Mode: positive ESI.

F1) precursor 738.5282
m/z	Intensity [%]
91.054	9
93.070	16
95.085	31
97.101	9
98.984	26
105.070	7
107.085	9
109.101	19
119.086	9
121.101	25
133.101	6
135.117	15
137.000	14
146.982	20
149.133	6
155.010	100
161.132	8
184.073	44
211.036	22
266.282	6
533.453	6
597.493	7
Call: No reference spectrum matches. No confident formula. Low-mass fragments fit 161.132 C12H17+, 149.133 C11H17+, 135.117 C10H15+, 133.101 C10H13+, 121.101 C9H13+, 119.086 C9H11+, 109.101 C8H13+, 107.085 C8H11+, 105.070 C8H9+, 97.101 C7H13+, 95.085 C7H11+, 93.070 C7H9+, 91.054 C7H7+. Observed at 2792 s.

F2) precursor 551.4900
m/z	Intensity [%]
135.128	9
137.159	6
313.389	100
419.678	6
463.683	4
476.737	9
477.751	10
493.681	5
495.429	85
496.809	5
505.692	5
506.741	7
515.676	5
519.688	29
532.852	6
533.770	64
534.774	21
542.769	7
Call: Ion formula probably C35H65O4+. What was isolated is the M+2 isotope of that ion. Observed at 2794 s.

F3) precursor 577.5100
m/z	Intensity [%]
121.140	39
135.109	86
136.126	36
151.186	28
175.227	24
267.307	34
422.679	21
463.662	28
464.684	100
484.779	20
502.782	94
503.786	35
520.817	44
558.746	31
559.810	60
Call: Reads as inorganic or metal-containing ion. Estimated probability 0.65. Observed at 2823 s.

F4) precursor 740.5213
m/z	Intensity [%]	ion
91.054	10	C7H7+
93.070	9	C7H9+
95.086	15	C7H11+
105.070	7	C8H9+
107.085	7	C8H11+
113.096	13	C7H13O+
117.070	6	C9H9+
119.085	7	C9H11+
120.966	7
121.101	9	C9H13+
131.085	12	C10H11+
133.101	7	C10H13+
147.117	7	C11H15+
165.127	10	C11H17O+
173.132	17	C13H17+
175.112	11	C12H15O+
184.073	47	C5H15NO4P+
191.143	100	C13H19O+
266.284	34	C18H36N+
303.232	11	C20H31O2+
364.261	8	C18H39NO4P+
377.268	9	C23H37O4+
Call: Probably PE O-36:5;O, C41H74NO8P, as [M+H]+. Estimated probability 0.88. Observed at 2830 s.

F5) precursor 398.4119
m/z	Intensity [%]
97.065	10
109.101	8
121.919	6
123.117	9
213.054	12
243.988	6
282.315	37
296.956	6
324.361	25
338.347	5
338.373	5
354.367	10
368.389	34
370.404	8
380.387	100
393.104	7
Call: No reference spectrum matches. No confident formula. Low-mass fragments fit 123.117 C9H15+, 109.101 C8H13+. Observed at 2842 s.

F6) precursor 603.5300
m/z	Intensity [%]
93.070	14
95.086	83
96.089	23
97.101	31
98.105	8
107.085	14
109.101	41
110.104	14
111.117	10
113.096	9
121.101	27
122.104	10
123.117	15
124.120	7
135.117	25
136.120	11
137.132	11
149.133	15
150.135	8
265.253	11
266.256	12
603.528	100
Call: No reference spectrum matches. Candidate ion formulas, none certain: C34H71N2O6+ 0.17. Low-mass fragments fit 149.133 C11H17+, 137.132 C10H17+, 135.117 C10H15+, 123.117 C9H15+, 121.101 C9H13+, 111.117 C8H15+, 109.101 C8H13+, 107.085 C8H11+, 97.101 C7H13+, 95.086 C7H11+, 93.070 C7H9+. Observed at 2876 s.

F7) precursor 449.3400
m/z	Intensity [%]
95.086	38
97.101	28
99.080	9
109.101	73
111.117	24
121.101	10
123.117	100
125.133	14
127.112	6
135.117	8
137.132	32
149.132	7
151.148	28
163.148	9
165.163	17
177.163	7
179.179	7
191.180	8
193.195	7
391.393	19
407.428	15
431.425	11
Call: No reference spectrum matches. Candidate ion formulas, none certain: C31H45O2+ 0.65. If C31H45O2+: fragments: 193.195 C14H25+, 191.180 C14H23+, 179.179 C13H23+, 177.163 C13H21+, 165.163 C12H21+, 163.148 C12H19+, 151.148 C11H19+, 149.132 C11H17+, 137.132 C10H17+, 135.117 C10H15+, 127.112 C8H15O+, 125.133 C9H17+, 123.117 C9H15+, 121.101 C9H13+, 111.117 C8H15+, 109.101 C8H13+, 99.080 C6H11O+, 97.101 C7H13+, 95.086 C7H11+. Observed at 2773 s.

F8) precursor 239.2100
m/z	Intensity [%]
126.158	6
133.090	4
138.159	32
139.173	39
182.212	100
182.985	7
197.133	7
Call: Composition C14H27N2O+; not identified further. A better scan would help confirm this. Much of the strong signal is not assigned to this ion. Observed at 2835 s.

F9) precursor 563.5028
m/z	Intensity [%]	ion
93.070	6	C7H9+
95.086	50	C7H11+
97.101	25	C7H13+
107.085	6	C8H11+
109.101	31	C8H13+
111.117	11	C8H15+
121.101	21	C9H13+
123.117	21	C9H15+
135.117	19	C10H15+
137.132	10	C10H17+
139.111	4	C9H15O+
149.132	7	C11H17+
151.148	6	C11H19+
153.127	4	C10H17O+
233.226	4	C17H29+
237.221	9	C16H29O+
239.236	6	C16H31O+
251.237	9	C17H31O+
253.253	3	C17H33O+
451.241	4
507.264	5
563.504	100	precursor
Call: Ion formula probably C36H67O4+. Observed at 2891 s.

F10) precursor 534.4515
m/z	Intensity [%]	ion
95.086	84	C7H11+
97.101	50	C7H13+
98.907	29
107.087	27
109.101	93	C8H13+
111.117	43	C8H15+
113.060	64	C6H9O2+
121.100	29	C9H13+
123.117	93	C9H15+
134.987	27
137.132	35	C10H17+
138.136	37
151.148	41	C11H19+
155.107	40	C9H15O2+
187.809	27
250.254	37	C17H32N+
252.268	100	C17H34N+
255.231	45	C16H31O2+
283.263	58	C18H35O2+
332.879	27
474.864	34
483.660	31
Call: Ion formula probably C33H60NO4+. Estimated probability 0.59. Observed at 2859 s.

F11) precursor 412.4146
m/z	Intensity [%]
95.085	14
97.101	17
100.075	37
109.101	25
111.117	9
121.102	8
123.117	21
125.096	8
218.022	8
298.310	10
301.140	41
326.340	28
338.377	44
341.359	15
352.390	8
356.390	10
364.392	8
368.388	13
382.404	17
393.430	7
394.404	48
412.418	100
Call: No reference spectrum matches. No confident formula. Precursor loses H2O to 394.404, CH2O to 382.404. Low-mass fragments fit 125.096 C8H13O+, 123.117 C9H15+, 121.102 C9H13+, 111.117 C8H15+, 109.101 C8H13+, 97.101 C7H13+, 95.085 C7H11+. Observed at 2855 s.

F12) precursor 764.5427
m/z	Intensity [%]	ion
95.086	7	C7H11+
106.867	5
109.101	5	C8H13+
155.010	6	C3H8O5P+
184.073	100	C5H15NO4P+
185.077	12
186.077	6
251.956	4
375.252	10	C23H35O4+
386.385	4
415.467	4
586.696	4
623.500	16	C34H72O7P+
741.497	4
Call: Probably PS 34:0, C40H78NO10P, as [M+H]+. Estimated probability 0.87. Observed at 2839 s.

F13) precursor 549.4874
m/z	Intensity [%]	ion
93.070	24	C7H9+
95.086	100	C7H11+
97.065	13	C6H9O+
97.101	49	C7H13+
107.086	21	C8H11+
109.101	66	C8H13+
111.080	16	C7H11O+
111.117	21	C8H15+
121.101	65	C9H13+
123.117	39	C9H15+
135.117	45	C10H15+
137.132	15	C10H17+
140.143	11
149.132	20	C11H17+
151.148	6	C11H19+
191.179	9	C14H23+
219.211	8	C16H27+
313.273	10	C19H37O3+
381.158	5
437.223	17
493.248	12
549.488	33	precursor
Call: Ion C35H65O4+, likely [M+H-H2O]+ of C35H66O5; structure open. Likely class: Glycerolipids. Estimated probability 0.89. Observed at 2866 s.

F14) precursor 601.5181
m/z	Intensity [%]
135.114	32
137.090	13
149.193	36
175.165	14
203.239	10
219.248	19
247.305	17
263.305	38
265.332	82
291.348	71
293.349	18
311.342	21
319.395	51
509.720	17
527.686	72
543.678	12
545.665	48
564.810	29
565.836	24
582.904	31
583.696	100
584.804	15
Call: Ion formula probably C39H69O4+. A better scan would help confirm this. Observed at 2843 s.

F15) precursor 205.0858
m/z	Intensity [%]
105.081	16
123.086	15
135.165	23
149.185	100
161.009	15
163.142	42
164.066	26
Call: Ion formula probably C12H13O3+. A better scan would help confirm this. Much of the strong signal is not assigned to this ion. Observed at 2824 s.

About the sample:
Source: Homo sapiens
Acquired on: LTQ Orbitrap Velos
Preparation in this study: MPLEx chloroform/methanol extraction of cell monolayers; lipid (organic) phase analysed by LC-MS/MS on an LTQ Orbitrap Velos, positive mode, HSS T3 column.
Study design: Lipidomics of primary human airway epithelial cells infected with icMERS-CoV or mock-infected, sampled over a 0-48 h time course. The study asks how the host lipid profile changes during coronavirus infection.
Run details: method: lipidomics LC-MS/MS positive mode, HSS T3 column, LTQ Orbitrap Velos; time: 48 h; material: primary human airway epithelial cells; treatment: icMERS-CoV infection
Dataset: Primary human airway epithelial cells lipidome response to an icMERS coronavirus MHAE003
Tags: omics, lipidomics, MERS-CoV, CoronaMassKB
